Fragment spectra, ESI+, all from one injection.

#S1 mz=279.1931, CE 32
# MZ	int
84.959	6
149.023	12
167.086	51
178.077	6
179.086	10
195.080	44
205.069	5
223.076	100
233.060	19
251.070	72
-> Tentative composition C15H28NaO3+. Another ion of the same compound would help confirm this. Much of the strong signal is not assigned to this ion. The spectrum may be mixed. Elutes at 13.5 min.

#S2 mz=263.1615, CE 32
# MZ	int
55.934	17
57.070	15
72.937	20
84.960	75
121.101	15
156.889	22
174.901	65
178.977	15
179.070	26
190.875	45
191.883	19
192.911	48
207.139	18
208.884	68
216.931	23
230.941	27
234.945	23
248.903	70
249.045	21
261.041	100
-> Likely inorganic or metal-containing ion. A better scan would help confirm this. The spectrum may be mixed. Elutes at 13.5 min.

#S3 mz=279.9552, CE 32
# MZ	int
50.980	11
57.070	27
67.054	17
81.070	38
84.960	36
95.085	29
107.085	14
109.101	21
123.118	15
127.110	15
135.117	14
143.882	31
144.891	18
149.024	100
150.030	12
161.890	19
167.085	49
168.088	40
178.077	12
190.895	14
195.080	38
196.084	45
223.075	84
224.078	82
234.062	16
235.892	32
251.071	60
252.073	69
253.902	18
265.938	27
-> Likely inorganic or metal-containing ion. A better scan would help confirm this. The spectrum may be mixed. Elutes at 13.5 min.

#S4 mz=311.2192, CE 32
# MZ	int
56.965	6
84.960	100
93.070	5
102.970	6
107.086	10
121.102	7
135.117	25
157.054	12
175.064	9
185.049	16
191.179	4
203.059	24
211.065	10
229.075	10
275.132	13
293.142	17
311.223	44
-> By mass alone: 107.086 C8H11+. The spectrum may be mixed. Elutes at 13.5 min.

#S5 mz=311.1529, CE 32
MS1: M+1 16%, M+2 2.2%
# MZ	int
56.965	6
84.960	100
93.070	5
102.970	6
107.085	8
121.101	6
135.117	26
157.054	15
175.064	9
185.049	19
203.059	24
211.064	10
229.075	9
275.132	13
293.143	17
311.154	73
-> Neutral losses: H2O to 293.143, 2 H2O to 275.132. By mass alone: 135.117 C10H15+, 121.101 C9H13+, 107.085 C8H11+. Elutes at 13.5 min.

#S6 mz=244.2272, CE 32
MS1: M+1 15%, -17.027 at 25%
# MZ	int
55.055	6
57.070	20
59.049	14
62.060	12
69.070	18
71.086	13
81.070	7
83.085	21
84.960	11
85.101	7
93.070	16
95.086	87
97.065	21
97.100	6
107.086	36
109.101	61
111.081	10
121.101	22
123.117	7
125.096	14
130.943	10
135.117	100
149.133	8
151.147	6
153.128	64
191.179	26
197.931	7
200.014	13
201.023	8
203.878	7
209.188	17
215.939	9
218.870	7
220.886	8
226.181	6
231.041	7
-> Likely formula C14H26O2 ([M+NH4]+, ion C14H30NO2+). Elutes at 13.5 min.
Candidates for C14H26O2 [M+NH4]+, with the chance of each: 2,4,7,9-Tetramethyl-5-decyne-4,7-diol, CC(C)CC(C)(O)C#CC(C)(O)CC(C)C: 0.19; 1,1-Diethoxy-3,7-dimethyl-2,6-octadiene, CCOC(C=C(C)CCC=C(C)C)OCC: 0.09; none of these: 0.72

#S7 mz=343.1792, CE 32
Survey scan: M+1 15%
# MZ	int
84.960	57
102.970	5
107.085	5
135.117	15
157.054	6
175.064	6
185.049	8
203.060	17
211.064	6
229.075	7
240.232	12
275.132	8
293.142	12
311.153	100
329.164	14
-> Neutral losses: CH4O to 311.153. By mass alone: 135.117 C10H15+. Elutes at 13.5 min.

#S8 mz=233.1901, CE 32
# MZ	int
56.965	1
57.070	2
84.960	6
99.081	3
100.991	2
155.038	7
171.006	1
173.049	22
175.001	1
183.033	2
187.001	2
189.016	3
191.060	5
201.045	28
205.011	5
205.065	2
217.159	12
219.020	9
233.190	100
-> Tentative composition C16H25O+. This spectrum alone may not be enough to confirm it. The spectrum may be mixed. Elutes at 13.5 min.

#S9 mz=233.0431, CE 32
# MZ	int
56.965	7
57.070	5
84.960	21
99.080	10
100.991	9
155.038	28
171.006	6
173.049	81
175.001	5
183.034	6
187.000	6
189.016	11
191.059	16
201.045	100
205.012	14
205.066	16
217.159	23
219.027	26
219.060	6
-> No annotation. The spectrum may be mixed. Elutes at 13.6 min.

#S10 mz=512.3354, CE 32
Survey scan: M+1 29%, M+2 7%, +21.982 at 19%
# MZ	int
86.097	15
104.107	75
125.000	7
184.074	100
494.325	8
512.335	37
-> Tentatively the lipid LPC 16:0;O (C24H50NO8P, [M+H]+). Elutes at 13.6 min.

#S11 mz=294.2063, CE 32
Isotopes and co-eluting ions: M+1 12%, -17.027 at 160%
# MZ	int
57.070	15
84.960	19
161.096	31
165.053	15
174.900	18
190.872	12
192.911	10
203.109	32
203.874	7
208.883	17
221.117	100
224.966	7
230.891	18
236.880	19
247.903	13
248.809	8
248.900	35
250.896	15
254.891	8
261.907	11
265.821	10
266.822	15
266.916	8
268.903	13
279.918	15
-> Composition C17H28NO3+; not identified further. Much of the strong signal is not assigned to this ion. Elutes at 13.6 min.

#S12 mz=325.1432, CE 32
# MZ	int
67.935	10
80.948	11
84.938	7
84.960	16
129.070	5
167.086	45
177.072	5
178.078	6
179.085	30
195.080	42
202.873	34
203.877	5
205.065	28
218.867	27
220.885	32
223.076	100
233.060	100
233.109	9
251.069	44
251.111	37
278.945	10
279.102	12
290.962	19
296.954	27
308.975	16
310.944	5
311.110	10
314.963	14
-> Likely formula C20H20O4 ([M+H]+, ion C20H21O4+). The spectrum may be mixed. Elutes at 13.6 min.

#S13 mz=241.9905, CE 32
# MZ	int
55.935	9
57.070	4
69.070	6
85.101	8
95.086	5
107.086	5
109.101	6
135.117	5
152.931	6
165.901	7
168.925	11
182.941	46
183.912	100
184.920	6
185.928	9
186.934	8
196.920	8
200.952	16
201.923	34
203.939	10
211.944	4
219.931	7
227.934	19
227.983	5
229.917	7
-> Likely inorganic or metal-containing ion. The spectrum may be mixed. Elutes at 13.6 min.

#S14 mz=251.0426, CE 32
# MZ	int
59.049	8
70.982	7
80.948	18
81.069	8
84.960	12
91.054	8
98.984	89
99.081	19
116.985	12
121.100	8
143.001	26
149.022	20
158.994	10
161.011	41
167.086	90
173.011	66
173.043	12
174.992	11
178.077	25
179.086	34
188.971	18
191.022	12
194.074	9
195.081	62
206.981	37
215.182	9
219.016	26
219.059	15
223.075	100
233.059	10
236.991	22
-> By mass alone: 99.081 C6H11O+, 59.049 C3H7O+. The spectrum may be mixed. Elutes at 13.6 min.

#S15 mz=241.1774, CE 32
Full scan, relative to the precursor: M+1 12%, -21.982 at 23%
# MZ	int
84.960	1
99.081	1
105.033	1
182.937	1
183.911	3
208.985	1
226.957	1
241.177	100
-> Unassigned. Elutes at 13.6 min.

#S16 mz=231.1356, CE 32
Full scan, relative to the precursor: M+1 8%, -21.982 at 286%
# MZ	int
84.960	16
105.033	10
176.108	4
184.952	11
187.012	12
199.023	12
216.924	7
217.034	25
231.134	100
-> Tentative composition C13H20NaO2+. Another ion of the same compound would help confirm this. Elutes at 13.6 min.

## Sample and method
Organism or sample type: Homo sapiens
Acquired on: Thermo Q Exactive HF-X Orbitrap
Sample: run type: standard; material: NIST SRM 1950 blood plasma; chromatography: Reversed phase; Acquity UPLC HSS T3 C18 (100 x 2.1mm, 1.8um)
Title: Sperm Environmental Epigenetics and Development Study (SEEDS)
